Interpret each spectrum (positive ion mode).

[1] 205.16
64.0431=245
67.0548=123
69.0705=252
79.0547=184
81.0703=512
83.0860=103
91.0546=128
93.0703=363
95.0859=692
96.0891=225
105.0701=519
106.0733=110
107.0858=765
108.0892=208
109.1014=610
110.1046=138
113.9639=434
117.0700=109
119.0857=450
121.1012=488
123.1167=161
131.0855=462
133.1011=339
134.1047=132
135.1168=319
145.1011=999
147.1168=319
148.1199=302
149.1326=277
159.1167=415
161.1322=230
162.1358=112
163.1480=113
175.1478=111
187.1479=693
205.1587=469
Low-mass fragments fit 163.1480 C12H19+, 161.1322 C12H17+, 159.1167 C12H15+, 149.1326 C11H17+, 147.1168 C11H15+, 145.1011 C11H13+, 135.1168 C10H15+, 133.1011 C10H13+, 131.0855 C10H11+, 123.1167 C9H15+, 121.1012 C9H13+, 119.0857 C9H11+, 117.0700 C9H9+, 109.1014 C8H13+, 107.0858 C8H11+, 105.0701 C8H9+, 95.0859 C7H11+, 93.0703 C7H9+, 91.0546 C7H7+, 83.0860 C6H11+, 81.0703 C6H9+, 79.0547 C6H7+, 69.0705 C5H9+, 67.0548 C5H7+. Formula: undetermined. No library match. Eluted at 7.6 min.

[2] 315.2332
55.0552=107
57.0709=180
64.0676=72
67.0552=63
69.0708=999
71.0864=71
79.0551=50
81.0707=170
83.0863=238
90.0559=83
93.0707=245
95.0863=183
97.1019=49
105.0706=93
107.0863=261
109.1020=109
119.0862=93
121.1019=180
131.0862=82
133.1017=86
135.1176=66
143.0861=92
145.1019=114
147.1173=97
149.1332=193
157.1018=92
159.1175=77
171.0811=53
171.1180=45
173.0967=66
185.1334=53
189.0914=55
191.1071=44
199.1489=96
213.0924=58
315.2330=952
Low-mass fragments fit 159.1175 C12H15+, 157.1018 C12H13+, 149.1332 C11H17+, 147.1173 C11H15+, 145.1019 C11H13+, 143.0861 C11H11+, 135.1176 C10H15+, 133.1017 C10H13+, 131.0862 C10H11+, 121.1019 C9H13+, 119.0862 C9H11+, 109.1020 C8H13+, 107.0863 C8H11+, 105.0706 C8H9+, 95.0863 C7H11+, 93.0707 C7H9+, 83.0863 C6H11+. Formula: undetermined. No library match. Eluted at 7.7 min.

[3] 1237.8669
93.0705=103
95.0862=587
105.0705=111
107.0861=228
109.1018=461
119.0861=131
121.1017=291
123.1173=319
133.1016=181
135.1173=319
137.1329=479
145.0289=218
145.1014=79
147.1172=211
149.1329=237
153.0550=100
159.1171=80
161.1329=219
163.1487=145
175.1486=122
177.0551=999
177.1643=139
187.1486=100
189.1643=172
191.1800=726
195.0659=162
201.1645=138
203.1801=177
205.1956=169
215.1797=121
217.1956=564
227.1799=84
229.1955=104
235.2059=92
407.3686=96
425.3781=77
Low-mass fragments fit 163.1487 C12H19+, 161.1329 C12H17+, 159.1171 C12H15+, 153.0550 C8H9O3+, 149.1329 C11H17+, 147.1172 C11H15+, 145.1014 C11H13+, 137.1329 C10H17+, 135.1173 C10H15+, 133.1016 C10H13+, 123.1173 C9H15+, 121.1017 C9H13+, 119.0861 C9H11+, 109.1018 C8H13+, 107.0861 C8H11+, 105.0705 C8H9+, 95.0862 C7H11+, 93.0705 C7H9+. Formula: undetermined. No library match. Eluted at 7.8 min.

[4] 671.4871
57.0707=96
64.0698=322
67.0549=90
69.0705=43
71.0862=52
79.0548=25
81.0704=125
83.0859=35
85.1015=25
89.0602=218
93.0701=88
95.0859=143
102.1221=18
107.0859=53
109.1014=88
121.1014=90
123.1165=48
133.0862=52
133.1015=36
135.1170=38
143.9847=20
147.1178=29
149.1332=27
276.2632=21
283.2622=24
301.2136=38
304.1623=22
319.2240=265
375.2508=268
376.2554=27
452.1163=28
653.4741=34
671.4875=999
Low-mass fragments fit 149.1332 C11H17+, 135.1170 C10H15+, 133.1015 C10H13+, 133.0862 C6H13O3+, 123.1165 C9H15+, 121.1014 C9H13+, 109.1014 C8H13+, 107.0859 C8H11+, 95.0859 C7H11+, 93.0701 C7H9+, 89.0602 C4H9O2+, 85.1015 C6H13+, 83.0859 C6H11+, 81.0704 C6H9+, 79.0548 C6H7+, 71.0862 C5H11+, 69.0705 C5H9+, 67.0549 C5H7+. Formula: undetermined. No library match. Eluted at 7.9 min.

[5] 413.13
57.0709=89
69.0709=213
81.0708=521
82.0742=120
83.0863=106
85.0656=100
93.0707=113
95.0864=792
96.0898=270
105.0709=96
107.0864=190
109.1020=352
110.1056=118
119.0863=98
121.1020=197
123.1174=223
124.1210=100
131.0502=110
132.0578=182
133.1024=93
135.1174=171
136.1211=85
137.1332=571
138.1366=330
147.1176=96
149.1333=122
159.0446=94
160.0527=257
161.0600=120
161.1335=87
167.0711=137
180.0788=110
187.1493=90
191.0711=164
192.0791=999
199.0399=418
Low-mass fragments fit 167.0711 C9H11O3+, 149.1333 C11H17+, 147.1176 C11H15+, 137.1332 C10H17+, 135.1174 C10H15+, 123.1174 C9H15+, 121.1020 C9H13+, 119.0863 C9H11+, 109.1020 C8H13+, 93.0707 C7H9+, 85.0656 C5H9O+, 83.0863 C6H11+. Formula: undetermined. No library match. Eluted at 7.9 min.

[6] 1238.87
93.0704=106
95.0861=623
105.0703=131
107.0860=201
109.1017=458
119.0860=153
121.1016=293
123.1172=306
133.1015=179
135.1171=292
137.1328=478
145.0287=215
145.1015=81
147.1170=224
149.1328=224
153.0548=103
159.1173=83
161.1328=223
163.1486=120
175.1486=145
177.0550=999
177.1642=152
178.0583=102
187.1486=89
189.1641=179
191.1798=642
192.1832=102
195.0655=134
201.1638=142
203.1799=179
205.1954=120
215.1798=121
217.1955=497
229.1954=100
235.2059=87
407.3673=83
Low-mass fragments fit 163.1486 C12H19+, 161.1328 C12H17+, 159.1173 C12H15+, 153.0548 C8H9O3+, 149.1328 C11H17+, 147.1170 C11H15+, 145.1015 C11H13+, 137.1328 C10H17+, 135.1171 C10H15+, 133.1015 C10H13+, 123.1172 C9H15+, 121.1016 C9H13+, 119.0860 C9H11+, 109.1017 C8H13+, 107.0860 C8H11+, 105.0703 C8H9+, 95.0861 C7H11+, 93.0704 C7H9+. Formula: undetermined. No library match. Eluted at 7.8 min.

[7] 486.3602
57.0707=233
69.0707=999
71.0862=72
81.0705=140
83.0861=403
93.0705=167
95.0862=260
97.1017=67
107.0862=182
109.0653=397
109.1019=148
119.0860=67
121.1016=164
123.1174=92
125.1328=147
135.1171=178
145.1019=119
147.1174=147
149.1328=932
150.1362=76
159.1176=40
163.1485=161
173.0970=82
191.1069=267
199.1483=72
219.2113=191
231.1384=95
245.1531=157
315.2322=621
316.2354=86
Low-mass fragments fit 163.1485 C12H19+, 149.1328 C11H17+, 147.1174 C11H15+, 145.1019 C11H13+, 135.1171 C10H15+, 125.1328 C9H17+, 123.1174 C9H15+, 121.1016 C9H13+, 119.0860 C9H11+, 109.1019 C8H13+, 109.0653 C7H9O+, 107.0862 C8H11+, 97.1017 C7H13+, 95.0862 C7H11+, 93.0705 C7H9+, 83.0861 C6H11+, 81.0705 C6H9+, 71.0862 C5H11+, 69.0707 C5H9+. Formula: undetermined. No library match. Eluted at 7.7 min.

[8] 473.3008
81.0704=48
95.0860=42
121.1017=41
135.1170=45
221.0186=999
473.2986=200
Formula: undetermined. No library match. Eluted at 7.9 min.

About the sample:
Organism or sample type: Euphorbiaceae
MS platform: Q-Exactive Plus
Study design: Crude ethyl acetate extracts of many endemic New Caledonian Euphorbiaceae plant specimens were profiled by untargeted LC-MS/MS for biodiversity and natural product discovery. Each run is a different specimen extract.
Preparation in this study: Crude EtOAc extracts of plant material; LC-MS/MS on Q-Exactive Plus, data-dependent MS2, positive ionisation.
Setting: New Caledonia
Extract: ethyl acetate
Material: plant crude extract
Method: Q-Exactive Plus, ddMS2, positive mode
Project: New Caledonian Euphorbiaceae part2
Accession: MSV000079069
